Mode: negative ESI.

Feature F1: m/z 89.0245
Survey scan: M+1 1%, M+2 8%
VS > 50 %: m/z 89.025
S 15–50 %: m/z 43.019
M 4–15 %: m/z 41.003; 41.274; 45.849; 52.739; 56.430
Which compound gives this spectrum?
Ion formula C3H5O3-; adduct and structure open. It comes off at 7.1 min. CE 77.
Peak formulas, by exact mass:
41.003 C2HO- (loss of CH4O2)
43.019 C2H3O- (loss of CH2O2)
89.025 C3H5O3- precursor

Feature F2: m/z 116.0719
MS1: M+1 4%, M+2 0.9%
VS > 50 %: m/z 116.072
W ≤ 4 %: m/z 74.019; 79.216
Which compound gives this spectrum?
Ion formula C5H10NO2-; adduct and structure open. A better scan would help confirm this. It comes off at 7.1 min. CE 77.

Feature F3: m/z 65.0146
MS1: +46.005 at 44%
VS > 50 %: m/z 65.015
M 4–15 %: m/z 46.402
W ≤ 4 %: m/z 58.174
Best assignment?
Best ion formula, uncertain: C3HN2-. A better scan would help confirm this. It comes off at 7.0 min. CE 77.

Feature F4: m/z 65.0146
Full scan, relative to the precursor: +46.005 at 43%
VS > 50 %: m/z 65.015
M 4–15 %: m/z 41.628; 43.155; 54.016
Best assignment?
Best ion formula, uncertain: C3HN2-. A better scan would help confirm this. It comes off at 7.1 min. CE 77.

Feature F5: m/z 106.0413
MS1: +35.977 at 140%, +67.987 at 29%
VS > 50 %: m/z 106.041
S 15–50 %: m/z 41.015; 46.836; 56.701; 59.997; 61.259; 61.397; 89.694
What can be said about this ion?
Ion formula C5H4N3-; adduct and structure open. A better scan would help confirm this. It comes off at 7.0 min. CE 77.

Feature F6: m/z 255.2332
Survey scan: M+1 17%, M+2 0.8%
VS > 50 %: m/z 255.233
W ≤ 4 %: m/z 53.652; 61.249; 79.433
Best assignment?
Ion formula C16H31O2-; adduct and structure open. A better scan would help confirm this. It comes off at 7.0 min. CE 77.

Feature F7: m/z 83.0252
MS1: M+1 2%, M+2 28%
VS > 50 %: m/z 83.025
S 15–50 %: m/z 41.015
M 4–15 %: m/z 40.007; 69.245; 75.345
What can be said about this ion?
Likely formula C3H4N2O ([M-H]-, ion C3H3N2O-). It comes off at 7.0 min. CE 77.
Possible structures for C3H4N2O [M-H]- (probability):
N-cyanoacetamide, CC(=O)NC#N: 0.45
none of these: 0.55

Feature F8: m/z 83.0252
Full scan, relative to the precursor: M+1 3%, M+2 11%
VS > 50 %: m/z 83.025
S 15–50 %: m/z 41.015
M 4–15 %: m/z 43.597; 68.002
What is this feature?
Likely formula C3H4N2O ([M-H]-, ion C3H3N2O-). It comes off at 7.1 min. CE 77.
Possible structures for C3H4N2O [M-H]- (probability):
N-cyanoacetamide, CC(=O)NC#N: 0.39
none of these: 0.61
Peak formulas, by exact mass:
68.002 C2N2O-•
83.025 C3H3N2O- precursor

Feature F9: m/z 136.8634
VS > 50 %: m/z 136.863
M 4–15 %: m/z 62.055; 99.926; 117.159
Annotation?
Reads as inorganic or metal-containing ion. A better scan would help confirm this. The spectrum may be mixed. It comes off at 7.1 min. CE 77.

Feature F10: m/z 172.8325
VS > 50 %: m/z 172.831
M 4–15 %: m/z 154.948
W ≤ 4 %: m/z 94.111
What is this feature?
Reads as inorganic or metal-containing ion. A better scan would help confirm this. It comes off at 7.1 min. CE 77.

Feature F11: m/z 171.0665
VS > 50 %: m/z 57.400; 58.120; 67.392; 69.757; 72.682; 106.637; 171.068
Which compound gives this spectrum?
Ion formula C8H11O4-; adduct and structure open. A better scan would help confirm this. The spectrum may be mixed. It comes off at 7.1 min. CE 77.

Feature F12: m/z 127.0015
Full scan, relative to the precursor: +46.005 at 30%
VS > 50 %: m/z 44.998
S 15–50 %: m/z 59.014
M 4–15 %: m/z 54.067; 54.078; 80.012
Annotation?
Likely salt cluster ion: C3H4O4Na-. It comes off at 7.0 min. CE 77.

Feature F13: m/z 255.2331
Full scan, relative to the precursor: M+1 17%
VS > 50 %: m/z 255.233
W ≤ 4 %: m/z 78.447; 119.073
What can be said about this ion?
Ion formula C16H31O2-; adduct and structure open. A better scan would help confirm this. It comes off at 7.1 min. CE 77.

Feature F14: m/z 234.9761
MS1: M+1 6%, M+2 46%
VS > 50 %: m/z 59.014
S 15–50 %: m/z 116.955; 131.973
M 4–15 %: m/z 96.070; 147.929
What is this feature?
Reads as inorganic or metal-containing ion. A better scan would help confirm this. It comes off at 7.1 min. CE 77.

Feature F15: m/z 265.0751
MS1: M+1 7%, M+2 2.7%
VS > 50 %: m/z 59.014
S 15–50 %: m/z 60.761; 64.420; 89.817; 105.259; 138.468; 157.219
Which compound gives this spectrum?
Ion formula C10H17O6S-; adduct and structure open. A better scan would help confirm this. Some main peaks are unassigned, so the spectrum may be mixed. It comes off at 7.1 min. CE 77.

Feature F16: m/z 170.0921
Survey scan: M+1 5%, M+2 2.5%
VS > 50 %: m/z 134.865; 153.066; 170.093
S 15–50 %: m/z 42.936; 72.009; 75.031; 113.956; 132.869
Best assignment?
Precursor loses NH3 to 153.066. It comes off at 7.0 min. CE 77.

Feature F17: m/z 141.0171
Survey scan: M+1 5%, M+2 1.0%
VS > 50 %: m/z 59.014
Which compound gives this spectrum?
Ion formula C4H6NaO4-; adduct and structure open. Another ion of the same compound would help confirm this. It comes off at 7.1 min. CE 77.
Peak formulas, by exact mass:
59.014 C2H3O2- (loss of C2H3NaO2)

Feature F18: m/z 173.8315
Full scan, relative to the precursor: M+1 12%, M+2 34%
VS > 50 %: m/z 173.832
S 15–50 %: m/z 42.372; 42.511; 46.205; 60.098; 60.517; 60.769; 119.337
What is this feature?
Reads as inorganic or metal-containing ion. A better scan would help confirm this. It comes off at 7.1 min. CE 77.

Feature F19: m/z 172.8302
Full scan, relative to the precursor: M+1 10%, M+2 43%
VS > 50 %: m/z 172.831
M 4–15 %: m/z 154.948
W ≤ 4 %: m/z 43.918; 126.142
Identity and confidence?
Reads as inorganic or metal-containing ion. A better scan would help confirm this. It comes off at 7.0 min. CE 77.

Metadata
Organism: Escherichia coli
Acquired on: Thermo Orbitrap Exploris 240
Dose: 4x MIC
Strain: clinical isolate
Material: bacterial cell pellet
Time: 4 h
Study: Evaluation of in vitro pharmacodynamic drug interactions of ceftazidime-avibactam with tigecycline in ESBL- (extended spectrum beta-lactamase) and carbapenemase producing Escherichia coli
